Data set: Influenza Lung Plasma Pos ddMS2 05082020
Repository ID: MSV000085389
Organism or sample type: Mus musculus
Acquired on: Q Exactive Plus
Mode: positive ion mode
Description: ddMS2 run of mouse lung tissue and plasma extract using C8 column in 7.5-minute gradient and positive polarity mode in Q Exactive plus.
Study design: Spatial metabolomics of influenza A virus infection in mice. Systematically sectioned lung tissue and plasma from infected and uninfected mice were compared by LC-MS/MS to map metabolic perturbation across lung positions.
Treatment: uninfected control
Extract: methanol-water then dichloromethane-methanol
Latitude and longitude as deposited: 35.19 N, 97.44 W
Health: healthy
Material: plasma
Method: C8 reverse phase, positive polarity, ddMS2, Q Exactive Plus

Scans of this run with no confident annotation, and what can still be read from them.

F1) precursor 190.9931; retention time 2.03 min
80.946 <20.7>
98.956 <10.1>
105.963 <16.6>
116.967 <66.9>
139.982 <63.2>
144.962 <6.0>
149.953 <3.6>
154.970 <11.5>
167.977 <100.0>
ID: Reads as inorganic or metal-containing ion.

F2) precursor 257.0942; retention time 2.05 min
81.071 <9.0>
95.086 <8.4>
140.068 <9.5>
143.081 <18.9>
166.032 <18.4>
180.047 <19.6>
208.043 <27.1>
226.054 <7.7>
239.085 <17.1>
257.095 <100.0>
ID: Likely iron adduct ion: FeC10H21N2O2+.

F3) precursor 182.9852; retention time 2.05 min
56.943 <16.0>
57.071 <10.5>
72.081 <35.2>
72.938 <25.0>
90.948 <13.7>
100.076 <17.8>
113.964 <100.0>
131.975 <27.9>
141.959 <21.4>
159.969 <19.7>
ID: Likely iron adduct ion: FeC5H7N2O2+.

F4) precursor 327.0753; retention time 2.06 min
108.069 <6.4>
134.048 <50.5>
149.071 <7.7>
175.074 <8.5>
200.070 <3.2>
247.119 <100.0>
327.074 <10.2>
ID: Precursor loses SO3 to 247.119. Formula candidates: C12H15N4O5S+ (90% of fragment height). The first would be C12H14N4O5S as [M+H]+. If C12H15N4O5S+: peaks explained: 247.119 C12H15N4O2+, 149.071 C8H9N2O+.

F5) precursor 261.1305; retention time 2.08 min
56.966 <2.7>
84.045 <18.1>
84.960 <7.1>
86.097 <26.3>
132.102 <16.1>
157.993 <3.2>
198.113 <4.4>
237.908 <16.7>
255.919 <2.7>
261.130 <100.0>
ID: Reads as inorganic or metal-containing ion. This scan alone may not settle the call.

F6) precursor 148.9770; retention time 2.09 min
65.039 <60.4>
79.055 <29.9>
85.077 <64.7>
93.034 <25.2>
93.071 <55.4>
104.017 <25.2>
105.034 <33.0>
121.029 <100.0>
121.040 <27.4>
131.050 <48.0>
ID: No annotation.

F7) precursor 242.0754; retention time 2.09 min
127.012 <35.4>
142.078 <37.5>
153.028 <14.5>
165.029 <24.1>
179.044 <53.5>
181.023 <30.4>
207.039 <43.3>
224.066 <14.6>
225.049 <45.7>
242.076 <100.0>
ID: Precursor loses NH3 to 225.049, H2O to 224.066, H2O + NH3 to 207.039.

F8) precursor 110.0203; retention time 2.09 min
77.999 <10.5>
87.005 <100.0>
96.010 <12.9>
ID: Likely magnesium adduct ion: MgC2H4N3O+. This scan alone may not settle the call.

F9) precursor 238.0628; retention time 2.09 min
68.998 <6.7> (C3HO2+)
125.016 <20.3> (C7H6Cl+)
158.073 <7.7>
168.057 <7.8> (C9H11ClN+ (loss of C3H2O2))
185.060 <10.1> (C9H12ClNO+•)
186.068 <29.1>
193.042 <100.0> (C11H10ClO+ (loss of CH3NO))
220.089 <6.5>
221.037 <71.0> (C12H10ClO2+ (loss of NH3))
238.063 <22.1> (precursor)
ID: Ion C12H13ClNO2+, likely [M+H]+ of C12H12ClNO2; structure open.
Ranked candidates for C12H12ClNO2 [M+H]+: 0.26 4-amino-4-(2-chlorophenyl)cyclohexane-1,3-dione, NC1(c2ccccc2Cl)CCC(=O)CC1=O; 0.05 3-amino-3-(2-chlorophenyl)cyclohexane-1,2-dione, NC1(c2ccccc2Cl)CCCC(=O)C1=O (in silico); 0.69 something else

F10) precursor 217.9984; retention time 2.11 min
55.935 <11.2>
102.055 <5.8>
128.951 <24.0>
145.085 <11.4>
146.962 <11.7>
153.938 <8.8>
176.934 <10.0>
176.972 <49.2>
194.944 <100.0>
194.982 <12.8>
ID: Reads as inorganic or metal-containing ion.

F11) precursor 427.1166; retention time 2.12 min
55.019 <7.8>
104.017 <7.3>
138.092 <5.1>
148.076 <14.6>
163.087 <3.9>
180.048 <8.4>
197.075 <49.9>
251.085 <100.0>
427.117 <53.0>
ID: Formula candidates: C18H23N2O8S+ (88% of fragment height). The first would be C18H22N2O8S as [M+H]+. If C18H23N2O8S+: peaks explained: 251.085 C12H15N2O2S+, 197.075 C9H13N2OS+, 180.048 C9H10NOS+, 148.076 C9H10NO+, 138.092 C8H12NO+, 104.017 C3H6NOS+, 55.019 C3H3O+.

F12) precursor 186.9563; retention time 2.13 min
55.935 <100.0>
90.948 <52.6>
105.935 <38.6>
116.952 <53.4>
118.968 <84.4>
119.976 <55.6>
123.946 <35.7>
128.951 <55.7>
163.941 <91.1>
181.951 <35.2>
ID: Reads as inorganic or metal-containing ion.

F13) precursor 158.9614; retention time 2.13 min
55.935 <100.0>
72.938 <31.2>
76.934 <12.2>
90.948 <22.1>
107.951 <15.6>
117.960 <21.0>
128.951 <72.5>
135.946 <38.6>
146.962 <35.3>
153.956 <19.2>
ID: Reads as inorganic or metal-containing ion.

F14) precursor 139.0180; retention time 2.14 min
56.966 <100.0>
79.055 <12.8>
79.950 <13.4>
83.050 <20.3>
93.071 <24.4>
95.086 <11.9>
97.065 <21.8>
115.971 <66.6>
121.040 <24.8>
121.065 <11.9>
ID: Likely calcium adduct ion: CaC4H7N2O+. This scan alone may not settle the call.

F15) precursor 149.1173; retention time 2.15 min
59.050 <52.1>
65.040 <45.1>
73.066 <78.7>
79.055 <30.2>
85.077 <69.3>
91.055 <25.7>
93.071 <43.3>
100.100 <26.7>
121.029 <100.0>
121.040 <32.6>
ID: Ion formula C7H17O3+; adduct and structure open. This scan alone may not settle the call.

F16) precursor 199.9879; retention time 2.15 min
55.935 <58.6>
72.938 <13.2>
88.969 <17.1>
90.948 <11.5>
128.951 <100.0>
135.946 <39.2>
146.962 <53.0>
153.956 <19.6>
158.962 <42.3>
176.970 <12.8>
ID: Reads as inorganic or metal-containing ion.

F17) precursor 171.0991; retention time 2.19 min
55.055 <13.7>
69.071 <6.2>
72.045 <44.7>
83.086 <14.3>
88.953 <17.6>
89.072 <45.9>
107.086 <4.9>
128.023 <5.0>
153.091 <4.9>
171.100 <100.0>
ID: Ion formula C7H16NaO3+; adduct and structure open. Another ion of the same compound would help confirm this.

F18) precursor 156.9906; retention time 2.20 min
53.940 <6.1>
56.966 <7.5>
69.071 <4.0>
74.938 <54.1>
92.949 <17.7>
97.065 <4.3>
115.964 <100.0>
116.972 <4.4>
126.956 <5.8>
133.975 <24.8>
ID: Reads as inorganic or metal-containing ion.

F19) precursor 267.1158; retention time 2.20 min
105.037 <9.5> (C4H9OS+)
119.073 <6.4>
120.081 <12.6> (C8H10N+)
146.060 <56.4> (C9H8NO+)
161.071 <28.3> (C9H9N2O+)
162.079 <38.2> (C9H10N2O+•)
175.087 <24.6> (C10H11N2O+ (loss of C3H8OS))
203.118 <100.0> (C12H15N2O+ (loss of CH4OS))
220.907 <8.6>
267.116 <77.7> (precursor)
ID: Ion formula probably C13H19N2O2S+. Likely class: Benzene and substituted derivatives. This scan alone may not settle the call.

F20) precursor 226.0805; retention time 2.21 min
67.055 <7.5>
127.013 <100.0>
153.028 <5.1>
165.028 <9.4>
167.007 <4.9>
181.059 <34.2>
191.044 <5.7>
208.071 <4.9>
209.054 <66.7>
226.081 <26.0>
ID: Ion formula probably C12H15ClNO+. The selected precursor is its M+2 isotope peak.

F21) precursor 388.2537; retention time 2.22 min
87.032 <6.6>
87.045 <4.5> (C4H7O2+)
89.060 <100.0> (C4H9O2+)
127.013 <12.0>
133.086 <58.2> (C6H13O3+)
161.068 <8.8>
177.112 <22.3> (C8H17O4+)
283.175 <4.7> (C12H27O7+)
370.123 <16.2>
371.228 <51.8> (C16H35O9+ (loss of NH3))
ID: [M+NH4]+ of C16H34O9, probably Octaethylene glycol, OCCOCCOCCOCCOCCOCCOCCOCCO. Likely class: Organooxygen compounds.
Ranked candidates for C16H34O9 [M+NH4]+: 0.89 Octaethylene glycol, OCCOCCOCCOCCOCCOCCOCCOCCO; 0.11 something else

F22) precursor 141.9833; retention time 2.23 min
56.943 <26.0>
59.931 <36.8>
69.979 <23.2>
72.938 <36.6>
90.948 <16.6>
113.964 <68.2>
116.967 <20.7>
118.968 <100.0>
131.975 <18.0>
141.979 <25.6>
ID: Reads as inorganic or metal-containing ion.

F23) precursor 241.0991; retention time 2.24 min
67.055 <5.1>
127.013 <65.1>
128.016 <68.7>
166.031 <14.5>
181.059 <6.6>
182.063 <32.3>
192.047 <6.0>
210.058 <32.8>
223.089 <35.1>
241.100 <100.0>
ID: Likely iron adduct ion: FeC10H21N2O+.

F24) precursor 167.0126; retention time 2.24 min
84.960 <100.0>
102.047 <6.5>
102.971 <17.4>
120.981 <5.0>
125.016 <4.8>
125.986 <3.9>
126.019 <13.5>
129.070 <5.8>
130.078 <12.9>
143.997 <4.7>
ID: Reads as inorganic or metal-containing ion.

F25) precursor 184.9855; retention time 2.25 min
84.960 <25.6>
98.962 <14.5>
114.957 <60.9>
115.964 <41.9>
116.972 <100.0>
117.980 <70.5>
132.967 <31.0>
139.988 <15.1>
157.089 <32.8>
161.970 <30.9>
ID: Reads as inorganic or metal-containing ion.

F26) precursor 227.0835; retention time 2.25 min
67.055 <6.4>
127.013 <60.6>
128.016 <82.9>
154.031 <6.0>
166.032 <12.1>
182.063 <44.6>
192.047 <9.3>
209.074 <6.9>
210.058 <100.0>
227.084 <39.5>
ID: Likely iron adduct ion: FeC9H19N2O+.

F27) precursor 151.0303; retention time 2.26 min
81.071 <3.4>
95.086 <4.1>
100.025 <3.4>
105.070 <5.5>
115.055 <33.9> (C9H7+ (loss of HCl))
116.062 <56.1> (C9H8+•)
123.081 <3.3>
128.019 <4.4>
133.065 <4.9>
151.031 <100.0> (precursor)
ID: Ion formula C9H8Cl+; adduct and structure open. This scan alone may not settle the call.

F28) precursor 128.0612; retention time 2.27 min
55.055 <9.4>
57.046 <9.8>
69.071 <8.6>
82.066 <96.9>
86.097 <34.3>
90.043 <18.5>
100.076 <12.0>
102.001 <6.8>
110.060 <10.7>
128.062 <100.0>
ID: No annotation.

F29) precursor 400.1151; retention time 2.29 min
87.032 <22.8>
97.029 <19.2> (C5H5O2+)
125.016 <100.0> (C7H6Cl+)
158.045 <21.5> (C6H8NO4+)
175.048 <11.7>
179.062 <32.0> (C11H12Cl+)
207.057 <17.3> (C12H12ClO+)
364.095 <10.7> (C18H19ClNO5+ (loss of 2 H2O))
382.106 <49.3> (C18H21ClNO6+ (loss of H2O))
400.116 <72.5> (precursor)
ID: Ion formula probably C18H23ClNO7+.
Ranked candidates for C18H22ClNO7 [M+H]+: 0.08 O=C(NC1(c2ccccc2Cl)CCCCC1=O)C1OC(O)C(O)C(O)C1O (in silico); 0.03 O=C(O)C1OC(NC2(c3ccccc3Cl)CCCCC2=O)C(O)C(O)C1O (in silico); 0.89 something else

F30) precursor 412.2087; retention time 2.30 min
60.082 <13.6> (C3H10N+)
67.055 <7.7> (C5H7+)
71.074 <4.2>
86.097 <43.9> (C5H12N+)
104.107 <100.0> (C5H14NO+)
109.102 <5.6> (C8H13+)
125.000 <23.1> (C2H6O4P+)
184.074 <85.5> (C5H15NO4P+)
394.198 <6.8>
412.210 <52.0> (precursor)
ID: Tentatively the lipid LPC 9:1;O (C17H34NO8P, [M+H]+).

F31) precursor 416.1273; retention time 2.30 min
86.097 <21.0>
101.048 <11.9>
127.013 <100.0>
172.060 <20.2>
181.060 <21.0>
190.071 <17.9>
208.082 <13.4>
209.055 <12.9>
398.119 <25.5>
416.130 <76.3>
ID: Ion formula probably C19H25ClNO7+. The selected precursor is its M+2 isotope peak.

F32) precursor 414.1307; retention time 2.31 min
86.097 <16.7> (C5H12N+)
104.107 <23.1> (C5H14NO+)
125.016 <100.0> (C7H6Cl+)
172.061 <20.3> (C7H10NO4+)
179.062 <23.1> (C11H12Cl+)
184.074 <16.4> (C6H15ClNO3+)
190.071 <14.3> (C7H12NO5+)
207.057 <15.1> (C12H12ClO+)
396.121 <21.7> (C19H23ClNO6+ (loss of H2O))
414.132 <59.1> (precursor)
ID: Ion C19H25ClNO7+, likely [M+H]+ of C19H24ClNO7; structure open.

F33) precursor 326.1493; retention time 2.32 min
91.055 <27.8> (C7H7+)
130.065 <37.9> (C9H8N+)
204.077 <41.8> (C10H10N3O2+)
218.092 <76.2> (C11H12N3O2+)
235.095 <51.8> (C11H13N3O3+•)
266.105 <29.1>
266.130 <59.6> (C16H16N3O+ (loss of C2H4O2))
281.128 <100.0> (C17H17N2O2+ (loss of CH3NO))
294.123 <30.1>
326.150 <35.5> (precursor)
ID: Ion C18H20N3O3+, likely [M+H]+ of C18H19N3O3; structure open. This scan alone may not settle the call.

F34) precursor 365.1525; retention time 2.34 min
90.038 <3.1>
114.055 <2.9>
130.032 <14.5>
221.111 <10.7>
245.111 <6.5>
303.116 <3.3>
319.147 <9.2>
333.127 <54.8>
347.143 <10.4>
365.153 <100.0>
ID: Formula candidates: C18H25N2O4S+ (80% of fragment height). The first would be C18H24N2O4S as [M+H]+. If C18H25N2O4S+: fragments: 347.143 C18H23N2O3S+, 333.127 C17H21N2O3S+, 245.111 C14H17N2S+, 221.111 C12H17N2S+, 130.032 C5H8NOS+, 114.055 C5H8NO2+, 90.038 C3H8NS+.
